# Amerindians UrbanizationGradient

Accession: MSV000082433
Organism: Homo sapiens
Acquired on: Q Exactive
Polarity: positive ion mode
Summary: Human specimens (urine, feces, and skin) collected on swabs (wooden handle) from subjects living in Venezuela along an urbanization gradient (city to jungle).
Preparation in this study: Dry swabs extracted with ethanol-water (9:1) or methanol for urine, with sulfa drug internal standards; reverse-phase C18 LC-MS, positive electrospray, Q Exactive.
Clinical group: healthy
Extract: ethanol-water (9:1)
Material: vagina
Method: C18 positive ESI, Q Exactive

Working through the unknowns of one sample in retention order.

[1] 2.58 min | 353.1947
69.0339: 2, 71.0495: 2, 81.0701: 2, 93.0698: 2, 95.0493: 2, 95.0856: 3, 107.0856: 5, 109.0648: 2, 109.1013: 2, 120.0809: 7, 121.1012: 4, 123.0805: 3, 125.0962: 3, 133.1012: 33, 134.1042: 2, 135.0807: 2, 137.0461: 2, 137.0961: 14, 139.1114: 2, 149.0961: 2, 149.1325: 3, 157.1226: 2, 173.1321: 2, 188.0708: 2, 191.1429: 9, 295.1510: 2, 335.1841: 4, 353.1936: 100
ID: Precursor loses H2O to 335.1841, C6H10O5 to 191.1429. Small ions: 173.1321 C13H17+, 157.1226 C9H17O2+, 149.1325 C11H17+, 135.0807 C9H11O+, 120.0809 C8H10N+, 109.1013 C8H13+, 107.0856 C8H11+, 95.0856 C7H11+, 95.0493 C6H7O+, 93.0698 C7H9+, 81.0701 C6H9+, 71.0495 C4H7O+, 69.0339 C4H5O+. Formula: undetermined. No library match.

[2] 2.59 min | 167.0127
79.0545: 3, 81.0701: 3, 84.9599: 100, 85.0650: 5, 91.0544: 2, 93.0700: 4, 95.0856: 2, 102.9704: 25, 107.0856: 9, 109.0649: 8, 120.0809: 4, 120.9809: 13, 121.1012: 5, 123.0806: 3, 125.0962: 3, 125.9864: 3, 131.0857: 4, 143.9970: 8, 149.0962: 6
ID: Reads as inorganic or metal-containing ion. Confidence 0.80.

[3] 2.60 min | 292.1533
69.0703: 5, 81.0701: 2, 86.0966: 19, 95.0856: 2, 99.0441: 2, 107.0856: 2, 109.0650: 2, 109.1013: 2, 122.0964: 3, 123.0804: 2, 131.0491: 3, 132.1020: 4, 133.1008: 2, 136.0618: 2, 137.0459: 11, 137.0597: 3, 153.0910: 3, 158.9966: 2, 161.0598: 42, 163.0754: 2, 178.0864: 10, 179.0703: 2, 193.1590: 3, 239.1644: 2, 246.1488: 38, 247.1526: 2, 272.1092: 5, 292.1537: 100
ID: Precursor loses CH2O2 to 246.1488. Formula candidates: C16H22NO4+ (score 0.69, explains 83%). Top candidate: [M+H]+ of C16H21NO4. If C16H22NO4+: fragment formulas: 246.1488 C15H20NO2+, 193.1590 C13H21O+, 178.0864 C10H12NO2+, 161.0598 C10H9O2+, 153.0910 C9H13O2+, 137.0597 C8H9O2+, 132.1020 C6H14NO2+, 131.0491 C9H7O+, 122.0964 C8H12N+, 109.1013 C8H13+, 109.0650 C7H9O+, 107.0856 C8H11+, 99.0441 C5H7O2+, 95.0856 C7H11+, 86.0966 C5H12N+, 69.0703 C5H9+. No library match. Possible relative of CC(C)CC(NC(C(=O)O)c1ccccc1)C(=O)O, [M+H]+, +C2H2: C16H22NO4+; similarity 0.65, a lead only.

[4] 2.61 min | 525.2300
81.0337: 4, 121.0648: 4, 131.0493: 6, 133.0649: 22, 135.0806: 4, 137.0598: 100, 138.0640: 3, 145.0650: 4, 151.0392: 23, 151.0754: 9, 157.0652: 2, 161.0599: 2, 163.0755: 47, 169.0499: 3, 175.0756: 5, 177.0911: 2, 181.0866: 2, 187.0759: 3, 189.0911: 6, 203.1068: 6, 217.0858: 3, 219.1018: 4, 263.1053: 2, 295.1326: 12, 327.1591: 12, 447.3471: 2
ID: [M+H]+ of C26H36O11; a weak lead is Secoisolariciresinol monoglucoside, COc1cc(CC(CO)C(COC2OC(CO)C(O)C(O)C2O)Cc2ccc(O)c(OC)c2)ccc1O or something close to it. Likely class: Lignan glycosides. Confidence 0.51.
Fragment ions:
  131.0493 = C9H7O+
  133.0649 = C9H9O+
  135.0806 = C9H11O+
  137.0598 = C8H9O2+
  151.0392 = C8H7O3+
  151.0754 = C9H11O2+
  163.0755 = C10H11O2+
  175.0756 = C11H11O2+
  189.0911 = C12H13O2+
  203.1068 = C13H15O2+
  327.1591 = C20H23O4+
Chance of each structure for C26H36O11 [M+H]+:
  Secoisolariciresinol monoglucoside, COc1cc(CC(CO)C(COC2OC(CO)C(O)C(O)C2O)Cc2ccc(O)c(OC)c2)ccc1O (0.27)
  other (0.73)

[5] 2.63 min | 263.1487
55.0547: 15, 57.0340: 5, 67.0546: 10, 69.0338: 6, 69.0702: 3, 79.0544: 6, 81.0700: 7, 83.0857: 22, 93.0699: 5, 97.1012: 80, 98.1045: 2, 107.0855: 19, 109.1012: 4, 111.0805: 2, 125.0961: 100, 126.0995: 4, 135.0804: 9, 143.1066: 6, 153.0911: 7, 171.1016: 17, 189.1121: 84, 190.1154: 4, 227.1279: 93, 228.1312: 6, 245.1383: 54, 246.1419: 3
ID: Likely the lipid MG 9:1;O2 (C12H22O6, [M+H]+). Confidence 0.78.
Fragment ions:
  55.0547 = C4H7+
  57.0340 = C3H5O+
  67.0546 = C5H7+
  69.0338 = C4H5O+
  79.0544 = C6H7+
  81.0700 = C6H9+
  83.0857 = C6H11+
  93.0699 = C7H9+
  97.1012 = C7H13+
  107.0855 = C8H11+
  135.0804 = C9H11O+
  143.1066 = C8H15O2+
  153.0911 = C9H13O2+
  171.1016 = C9H15O3+
  189.1121 = C9H17O4+
  227.1279 = C12H19O4+
  245.1383 = C12H21O5+

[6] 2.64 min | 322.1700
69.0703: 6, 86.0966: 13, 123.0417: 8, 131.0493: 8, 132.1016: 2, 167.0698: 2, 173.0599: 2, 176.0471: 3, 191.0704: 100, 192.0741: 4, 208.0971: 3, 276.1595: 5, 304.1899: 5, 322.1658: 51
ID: Small ions: 86.0966 C5H12N+, 69.0703 C5H9+. Formula: undetermined. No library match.

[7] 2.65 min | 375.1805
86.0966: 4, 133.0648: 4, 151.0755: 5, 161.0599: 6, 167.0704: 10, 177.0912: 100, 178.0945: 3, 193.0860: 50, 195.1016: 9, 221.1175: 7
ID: C21H27O6+; most likely C21H26O6 as [M+H]+. No structure assigned. Confidence 0.80.
Fragment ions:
  151.0755 = C9H11O2+
  161.0599 = C10H9O2+
  167.0704 = C9H11O3+
  177.0912 = C11H13O2+
  193.0860 = C11H13O3+
  195.1016 = C11H15O3+
  221.1175 = C13H17O3+
Chance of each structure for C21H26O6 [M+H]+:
  Hexahydrocurcumin, COc1cc(CCC(=O)CC(O)CCc2ccc(O)c(OC)c2)ccc1O (0.05)
  CC=Cc1cc(OC)c(O)c(C(CO)Cc2cc(OC)c(O)c(OC)c2)c1 (0.04)
  COc1cc(C2Oc3c(OC)cc(CCCO)cc3C2C)cc(OC)c1O (in silico) (0.04)
  other (0.87)

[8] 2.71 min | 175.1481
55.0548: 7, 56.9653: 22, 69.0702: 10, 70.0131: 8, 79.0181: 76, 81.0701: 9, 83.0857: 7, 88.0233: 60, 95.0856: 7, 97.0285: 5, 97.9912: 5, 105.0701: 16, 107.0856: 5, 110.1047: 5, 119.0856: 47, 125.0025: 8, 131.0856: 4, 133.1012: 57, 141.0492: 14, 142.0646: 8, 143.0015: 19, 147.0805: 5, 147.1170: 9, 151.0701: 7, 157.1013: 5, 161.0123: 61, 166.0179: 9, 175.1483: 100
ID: Composition C13H19+; not identified further.

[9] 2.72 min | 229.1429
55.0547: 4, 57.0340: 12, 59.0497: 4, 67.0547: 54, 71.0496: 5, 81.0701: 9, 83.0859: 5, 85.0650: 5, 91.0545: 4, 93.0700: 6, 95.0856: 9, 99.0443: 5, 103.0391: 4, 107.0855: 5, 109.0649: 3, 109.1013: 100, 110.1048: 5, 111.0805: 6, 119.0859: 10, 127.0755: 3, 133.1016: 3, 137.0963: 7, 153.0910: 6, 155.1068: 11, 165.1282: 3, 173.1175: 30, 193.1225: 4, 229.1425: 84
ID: C12H21O4+; most likely C12H20O4 as [M+H]+. No structure assigned. A better scan would help confirm this. Confidence 0.86.
Fragment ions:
  57.0340 = C3H5O+
  67.0547 = C5H7+
  71.0496 = C4H7O+
  81.0701 = C6H9+
  83.0859 = C6H11+
  85.0650 = C5H9O+
  91.0545 = C7H7+
  93.0700 = C7H9+
  95.0856 = C7H11+
  99.0443 = C5H7O2+
  103.0391 = C4H7O3+
  107.0855 = C8H11+
  109.1013 = C8H13+
  111.0805 = C7H11O+
  119.0859 = C9H11+
  137.0963 = C9H13O+
  153.0910 = C9H13O2+
  155.1068 = C9H15O2+
  173.1175 = C9H17O3+
  193.1225 = C12H17O2+
  229.1425 = precursor

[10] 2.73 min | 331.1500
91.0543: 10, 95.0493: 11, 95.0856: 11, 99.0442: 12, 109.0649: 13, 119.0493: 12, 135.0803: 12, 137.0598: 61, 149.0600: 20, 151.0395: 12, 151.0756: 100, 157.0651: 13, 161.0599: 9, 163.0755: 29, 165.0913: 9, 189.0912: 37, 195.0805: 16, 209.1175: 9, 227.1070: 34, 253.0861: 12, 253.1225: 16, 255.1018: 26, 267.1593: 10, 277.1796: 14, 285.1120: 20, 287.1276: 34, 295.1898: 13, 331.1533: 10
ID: Small ions: 109.0649 C7H9O+, 99.0442 C5H7O2+, 95.0856 C7H11+, 95.0493 C6H7O+, 91.0543 C7H7+. Formula: undetermined. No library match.

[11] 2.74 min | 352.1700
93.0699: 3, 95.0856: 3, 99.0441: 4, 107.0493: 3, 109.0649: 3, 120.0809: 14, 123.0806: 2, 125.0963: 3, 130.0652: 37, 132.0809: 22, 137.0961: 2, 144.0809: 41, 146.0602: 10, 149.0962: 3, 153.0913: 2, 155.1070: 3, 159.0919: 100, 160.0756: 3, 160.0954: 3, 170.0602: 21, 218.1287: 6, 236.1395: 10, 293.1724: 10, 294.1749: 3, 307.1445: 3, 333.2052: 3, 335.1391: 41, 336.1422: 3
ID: Small ions: 159.0919 C10H11N2+, 144.0809 C10H10N+, 132.0809 C9H10N+, 130.0652 C9H8N+, 120.0809 C8H10N+. Formula: undetermined. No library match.

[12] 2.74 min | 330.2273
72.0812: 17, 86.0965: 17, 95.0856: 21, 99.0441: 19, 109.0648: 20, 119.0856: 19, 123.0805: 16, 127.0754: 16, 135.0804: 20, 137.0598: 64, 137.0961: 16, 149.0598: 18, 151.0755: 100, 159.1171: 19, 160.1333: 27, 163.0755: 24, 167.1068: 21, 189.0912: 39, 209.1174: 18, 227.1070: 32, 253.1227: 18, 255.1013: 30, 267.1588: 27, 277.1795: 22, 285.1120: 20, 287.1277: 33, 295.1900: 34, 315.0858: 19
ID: Best ion formula, uncertain: C17H32NO5+. A better scan would help confirm this. Confidence 0.89.
Fragment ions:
  95.0856 = C7H11+
  99.0441 = C5H7O2+
  109.0648 = C7H9O+
  119.0856 = C9H11+
  127.0754 = C7H11O2+
  135.0804 = C9H11O+
  137.0598 = C8H9O2+
  137.0961 = C9H13O+
  149.0598 = C9H9O2+
  151.0755 = C9H11O2+
  159.1171 = C12H15+
  160.1333 = C8H18NO2+
  163.0755 = C10H11O2+
  167.1068 = C10H15O2+
  267.1588 = C15H23O4+
  277.1795 = C17H25O3+
  295.1900 = C17H27O4+

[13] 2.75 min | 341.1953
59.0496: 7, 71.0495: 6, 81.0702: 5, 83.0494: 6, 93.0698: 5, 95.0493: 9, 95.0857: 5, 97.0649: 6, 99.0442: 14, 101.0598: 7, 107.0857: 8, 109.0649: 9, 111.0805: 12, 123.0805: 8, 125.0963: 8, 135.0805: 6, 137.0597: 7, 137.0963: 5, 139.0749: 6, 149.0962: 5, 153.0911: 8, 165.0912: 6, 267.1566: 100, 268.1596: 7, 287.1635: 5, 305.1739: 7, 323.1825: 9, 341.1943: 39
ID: Composition C18H29O6+; not identified further. A better scan would help confirm this.

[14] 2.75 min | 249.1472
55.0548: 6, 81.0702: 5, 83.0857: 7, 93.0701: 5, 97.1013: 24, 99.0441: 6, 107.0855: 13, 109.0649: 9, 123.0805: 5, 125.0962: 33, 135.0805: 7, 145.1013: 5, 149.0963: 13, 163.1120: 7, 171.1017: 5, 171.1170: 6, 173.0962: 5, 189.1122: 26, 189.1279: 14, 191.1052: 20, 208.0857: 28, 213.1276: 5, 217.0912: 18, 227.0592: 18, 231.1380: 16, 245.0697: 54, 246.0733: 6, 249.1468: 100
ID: Precursor loses H2O to 231.1380. Small ions: 171.1170 C13H15+, 163.1120 C11H15O+, 149.0963 C10H13O+, 145.1013 C11H13+, 109.0649 C7H9O+, 107.0855 C8H11+, 97.1013 C7H13+, 93.0701 C7H9+, 83.0857 C6H11+, 81.0702 C6H9+, 55.0548 C4H7+. Formula: undetermined. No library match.

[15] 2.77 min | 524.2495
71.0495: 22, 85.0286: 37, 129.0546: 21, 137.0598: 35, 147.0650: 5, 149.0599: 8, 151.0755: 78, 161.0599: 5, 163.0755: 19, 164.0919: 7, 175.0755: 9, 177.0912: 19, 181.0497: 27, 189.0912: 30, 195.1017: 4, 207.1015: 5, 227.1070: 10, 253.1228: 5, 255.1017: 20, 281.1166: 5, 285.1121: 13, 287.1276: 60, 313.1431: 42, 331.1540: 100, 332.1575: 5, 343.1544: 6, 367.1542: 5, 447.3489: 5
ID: [M+NH4]+ of C26H34O10; a weak lead is COc1ccc(C2Oc3c(OC)cc(CCCO)cc3C2COC2OC(C)C(O)C(O)C2O)cc1O or something close to it. Likely class: 2-arylbenzofuran flavonoids. Confidence 0.52.
Fragment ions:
  71.0495 = C4H7O+
  85.0286 = C4H5O2+
  129.0546 = C6H9O3+
  137.0598 = C8H9O2+
  147.0650 = C6H11O4+
  149.0599 = C9H9O2+
  151.0755 = C9H11O2+
  161.0599 = C10H9O2+
  163.0755 = C10H11O2+
  164.0919 = C6H14NO4+
  175.0755 = C11H11O2+
  177.0912 = C11H13O2+
  181.0497 = C9H9O4+
  189.0912 = C12H13O2+
  195.1017 = C11H15O3+
  207.1015 = C12H15O3+
  227.1070 = C15H15O2+
  253.1228 = C17H17O2+
  255.1017 = C16H15O3+
  281.1166 = C18H17O3+
  285.1121 = C17H17O4+
  287.1276 = C17H19O4+
  313.1431 = C19H21O4+
  331.1540 = C19H23O5+
  343.1544 = C20H23O5+
Chance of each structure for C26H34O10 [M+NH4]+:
  Icariside E4, COc1cc(C2Oc3c(OC)cc(CCCO)cc3C2CO)ccc1OC1OC(C)C(O)C(O)C1O (0.30)
  Dihydrodehydrodiconiferyl alcohol 9-O-, COc1cc(C2Oc3c(OC)cc(CCCO)cc3C2COC2OC(C)C(O)C(O)C2O)ccc1O (0.07)
  COc1ccc(C2Oc3c(OC)cc(CCCO)cc3C2COC2OC(C)C(O)C(O)C2O)cc1O (0.03)
  other (0.60)

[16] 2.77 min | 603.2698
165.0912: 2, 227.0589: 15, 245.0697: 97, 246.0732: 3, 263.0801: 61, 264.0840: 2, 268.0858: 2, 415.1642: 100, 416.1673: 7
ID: Formula candidates: C34H39N2O8+ (score 0.08, explains 94%). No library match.

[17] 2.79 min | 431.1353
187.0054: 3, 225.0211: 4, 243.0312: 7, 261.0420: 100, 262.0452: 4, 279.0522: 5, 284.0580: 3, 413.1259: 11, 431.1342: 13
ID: Precursor loses H2O to 413.1259. Formula candidates: C23H19N4O5+ (score 0.45, explains 95%). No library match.

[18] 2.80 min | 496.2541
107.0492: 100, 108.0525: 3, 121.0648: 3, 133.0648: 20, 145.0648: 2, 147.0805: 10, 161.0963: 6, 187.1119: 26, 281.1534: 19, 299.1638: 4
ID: [M+NH4]+ of C25H34O9; a weak lead is OCC1OC(OC(CCc2ccc(O)cc2)CC(O)CCc2ccc(O)cc2)C(O)C(O)C1O or something close to it. Confidence 0.52.
Fragment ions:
  107.0492 = C7H7O+
  133.0648 = C9H9O+
  147.0805 = C10H11O+
  161.0963 = C11H13O+
  187.1119 = C13H15O+
Chance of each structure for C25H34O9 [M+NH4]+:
  OCC1OC(OC(CCc2ccc(O)cc2)CC(O)CCc2ccc(O)cc2)C(O)C(O)C1O (0.52)
  OCC1OC(OC(CCc2ccc(O)cc2)C(O)CCCc2ccc(O)cc2)C(O)C(O)C1O (0.06)
  other (0.42)

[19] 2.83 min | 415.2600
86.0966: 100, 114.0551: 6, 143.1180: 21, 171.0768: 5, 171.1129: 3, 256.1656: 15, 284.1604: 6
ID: Small ions: 114.0551 C5H8NO2+, 86.0966 C5H12N+. Formula: undetermined. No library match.
